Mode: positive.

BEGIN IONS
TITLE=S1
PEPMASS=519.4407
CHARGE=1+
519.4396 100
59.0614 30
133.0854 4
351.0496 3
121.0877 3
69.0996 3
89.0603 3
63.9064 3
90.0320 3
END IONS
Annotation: The ion is C31H60NaO4+. This ion alone may not settle the call. Retention time: 5.2 min.

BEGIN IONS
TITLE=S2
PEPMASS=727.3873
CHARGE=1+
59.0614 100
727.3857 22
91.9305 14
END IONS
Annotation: Ion formula probably C36H61N2O9P2+. This ion alone may not settle the call. Retention time: 5.4 min.
Assigned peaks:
  59.0614 C2H7N2+
  727.3857 C36H61N2O9P2+ precursor

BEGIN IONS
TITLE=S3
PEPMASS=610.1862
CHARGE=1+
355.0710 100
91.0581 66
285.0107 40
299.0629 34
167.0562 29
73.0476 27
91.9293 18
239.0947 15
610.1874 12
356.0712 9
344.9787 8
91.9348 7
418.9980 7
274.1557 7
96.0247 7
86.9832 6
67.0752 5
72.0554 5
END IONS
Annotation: Likely siloxane background ion. Retention time: 5.4 min.

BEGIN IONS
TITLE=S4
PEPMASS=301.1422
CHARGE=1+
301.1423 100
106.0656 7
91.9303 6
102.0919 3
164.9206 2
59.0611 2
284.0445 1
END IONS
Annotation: The ion is C16H22NaO4+. Possibly formed in the source. Retention time: 5.2 min.

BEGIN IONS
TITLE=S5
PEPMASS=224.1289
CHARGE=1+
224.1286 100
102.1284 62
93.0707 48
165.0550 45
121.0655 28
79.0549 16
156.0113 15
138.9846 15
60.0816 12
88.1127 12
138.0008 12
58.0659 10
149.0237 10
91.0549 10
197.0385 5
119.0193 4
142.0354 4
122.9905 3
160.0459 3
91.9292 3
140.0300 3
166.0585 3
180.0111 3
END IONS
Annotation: The ion is C12H18NO3+. Retention time: 5.2 min.
Assigned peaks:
  58.0659 C3H8N+
  60.0816 C3H10N+
  79.0549 C6H7+
  88.1127 C5H14N+
  91.0549 C7H7+
  93.0707 C7H9+
  121.0655 C8H9O+
  165.0550 C9H9O3+ (loss of C3H9N)
  224.1286 C12H18NO3+ precursor

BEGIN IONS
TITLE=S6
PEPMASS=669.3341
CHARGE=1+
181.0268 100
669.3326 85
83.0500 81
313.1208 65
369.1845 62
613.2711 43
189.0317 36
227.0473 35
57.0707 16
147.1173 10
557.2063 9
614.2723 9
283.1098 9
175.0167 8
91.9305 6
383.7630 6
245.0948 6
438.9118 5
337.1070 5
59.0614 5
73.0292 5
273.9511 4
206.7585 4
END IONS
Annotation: Ion C34H55O9P2+, likely [M+H]+ of C34H54O9P2; structure open. Retention time: 4.8 min.
Assigned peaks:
  57.0707 C4H9+
  73.0292 C3H5O2+
  83.0500 C5H7O+
  147.1173 C11H15+
  175.0167 C6H8O4P+
  181.0268 C5H10O5P+
  189.0317 C7H10O4P+
  227.0473 C10H12O4P+
  245.0948 C11H18O4P+
  283.1098 C14H20O4P+
  313.1208 C15H22O5P+
  369.1845 C19H30O5P+
  613.2711 C30H47O9P2+ (loss of C4H8)
  669.3326 C34H55O9P2+ precursor
Structure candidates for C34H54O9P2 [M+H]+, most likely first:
  19% COP(=O)(OCC1(CO)COP(=O)(Oc2ccc(C(C)(C)C)cc2C(C)(C)C)OC1)Oc1ccc(C(C)(C)C)cc1C(C)(C)C (in silico)
  81% none of these

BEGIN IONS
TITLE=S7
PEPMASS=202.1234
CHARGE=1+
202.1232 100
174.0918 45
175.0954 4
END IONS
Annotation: Tentatively 6-ethoxy-2,4-dimethylquinoline, CCOc1ccc2nc(C)cc(C)c2c1 (C13H15NO, [M+H]+). Likely class: Quinolines and derivatives. Retention time: 5.3 min.
Assigned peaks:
  174.0918 C11H12NO+ (loss of C2H4)
  202.1232 C13H16NO+ precursor
Structure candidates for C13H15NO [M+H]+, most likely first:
  67% 6-ethoxy-2,4-dimethylquinoline, CCOc1ccc2nc(C)cc(C)c2c1
  33% none of these

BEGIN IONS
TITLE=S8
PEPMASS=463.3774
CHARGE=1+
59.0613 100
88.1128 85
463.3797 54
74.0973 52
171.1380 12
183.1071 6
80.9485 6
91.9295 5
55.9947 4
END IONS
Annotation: The ion is C27H52NaO4+. This ion alone may not settle the call. Some main peaks are unassigned, so the spectrum may be mixed. Retention time: 5.3 min.

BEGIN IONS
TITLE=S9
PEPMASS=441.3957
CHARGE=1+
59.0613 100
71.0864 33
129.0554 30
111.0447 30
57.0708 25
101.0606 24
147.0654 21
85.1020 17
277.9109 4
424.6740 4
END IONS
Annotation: Ion C27H53O4+, likely [M+H]+ of C27H52O4; structure open. Likely class: Fatty Acyls. Retention time: 5.3 min.
Assigned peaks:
  57.0708 C4H9+
  71.0864 C5H11+
  85.1020 C6H13+
  101.0606 C5H9O2+
  111.0447 C6H7O2+
  129.0554 C6H9O3+
  147.0654 C6H11O4+
Structure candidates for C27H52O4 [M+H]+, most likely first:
  14% CCCCCCCCCCCCCOC(=O)CCCCC(=O)OCCCCCCCC (in silico)
  86% none of these

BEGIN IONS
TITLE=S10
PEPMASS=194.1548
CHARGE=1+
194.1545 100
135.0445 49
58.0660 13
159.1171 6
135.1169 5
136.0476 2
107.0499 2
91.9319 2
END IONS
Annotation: Ion C12H20NO+, likely [M+H]+ of C12H19NO; structure open. Retention time: 5.4 min.

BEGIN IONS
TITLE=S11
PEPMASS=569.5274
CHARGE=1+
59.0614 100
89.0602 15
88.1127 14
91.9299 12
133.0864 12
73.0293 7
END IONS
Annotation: Ion formula probably C34H69N2O4+. This ion alone may not settle the call. Retention time: 5.3 min.
Assigned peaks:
  59.0614 C2H7N2+
  73.0293 C3H5O2+
  88.1127 C5H14N+

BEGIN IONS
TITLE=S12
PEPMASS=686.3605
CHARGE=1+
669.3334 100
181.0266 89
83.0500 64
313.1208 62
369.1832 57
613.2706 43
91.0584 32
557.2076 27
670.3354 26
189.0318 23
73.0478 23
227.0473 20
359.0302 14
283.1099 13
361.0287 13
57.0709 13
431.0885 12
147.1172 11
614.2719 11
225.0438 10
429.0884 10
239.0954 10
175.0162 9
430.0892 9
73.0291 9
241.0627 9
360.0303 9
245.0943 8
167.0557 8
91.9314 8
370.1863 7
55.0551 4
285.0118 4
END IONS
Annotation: Ion formula probably C34H58NO9P2+. Retention time: 4.8 min.
Assigned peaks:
  55.0551 C4H7+
  57.0709 C4H9+
  73.0291 C3H5O2+
  83.0500 C5H7O+
  147.1172 C11H15+
  167.0557 C5H11O6+
  175.0162 C6H8O4P+
  181.0266 C5H10O5P+
  189.0318 C7H10O4P+
  225.0438 C13H7NO3+•
  227.0473 C10H12O4P+
  239.0954 C15H13NO2+•
  241.0627 C11H14O4P+
  245.0943 C11H18O4P+
  283.1099 C14H20O4P+
  313.1208 C15H22O5P+
  369.1832 C19H30O5P+
  429.0884 C18H23O8P2+
  557.2076 C26H39O9P2+
  613.2706 C30H47O9P2+ (loss of C4H11N)
  669.3334 C34H55O9P2+ (loss of NH3)

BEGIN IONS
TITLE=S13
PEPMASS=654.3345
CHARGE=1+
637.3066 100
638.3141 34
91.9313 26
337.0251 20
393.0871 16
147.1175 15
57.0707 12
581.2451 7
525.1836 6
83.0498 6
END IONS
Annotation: Tentatively CC(C)(C)c1ccc(OP2(=O)OCC3(CO2)COP(=O)(Oc2ccc(C(C)(C)C)cc2C(C)(C)C)OC3)c(C(C)(C)C)c1 (C33H50O8P2, [M+NH4]+). Retention time: 5.3 min.
Assigned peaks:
  57.0707 C4H9+
  83.0498 C5H7O+
  147.1175 C11H15+
  337.0251 C11H15O8P2+
  393.0871 C15H23O8P2+
  525.1836 C25H35O8P2+
  581.2451 C29H43O8P2+ (loss of C4H11N)
  637.3066 C33H51O8P2+ (loss of NH3)
  638.3141 C33H52O8P2+•
Structure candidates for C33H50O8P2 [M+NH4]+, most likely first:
  61% CC(C)(C)c1ccc(OP2(=O)OCC3(CO2)COP(=O)(Oc2ccc(C(C)(C)C)cc2C(C)(C)C)OC3)c(C(C)(C)C)c1
  39% none of these

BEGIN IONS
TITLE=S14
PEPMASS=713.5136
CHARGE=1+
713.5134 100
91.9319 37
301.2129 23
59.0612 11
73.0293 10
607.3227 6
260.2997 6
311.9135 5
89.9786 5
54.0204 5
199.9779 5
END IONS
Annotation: By mass alone: 73.0293 C3H5O2+, 59.0612 C2H7N2+. Retention time: 5.3 min.

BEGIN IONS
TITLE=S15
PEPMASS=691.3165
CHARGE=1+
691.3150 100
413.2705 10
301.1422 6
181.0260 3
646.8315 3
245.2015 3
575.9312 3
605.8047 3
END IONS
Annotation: Ion C34H54NaO9P2+, likely [M+Na]+ of C34H54O9P2; structure open. This ion alone may not settle the call. Retention time: 4.8 min.

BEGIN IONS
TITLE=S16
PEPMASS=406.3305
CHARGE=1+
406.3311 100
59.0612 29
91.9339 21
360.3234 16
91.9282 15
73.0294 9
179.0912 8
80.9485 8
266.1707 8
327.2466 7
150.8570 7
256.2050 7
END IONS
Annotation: Ion formula probably C23H45NNaO3+. This ion alone may not settle the call. Retention time: 5.3 min.

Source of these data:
Source: Homo sapiens
Instrument: Q-Exactive
Study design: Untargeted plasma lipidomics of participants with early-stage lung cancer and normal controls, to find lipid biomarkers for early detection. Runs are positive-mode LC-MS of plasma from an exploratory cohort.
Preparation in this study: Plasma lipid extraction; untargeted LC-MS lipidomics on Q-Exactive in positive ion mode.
This injection: method: positive mode LC-MS, Q-Exactive; material: plasma; clinical group: early-stage lung cancer
Study: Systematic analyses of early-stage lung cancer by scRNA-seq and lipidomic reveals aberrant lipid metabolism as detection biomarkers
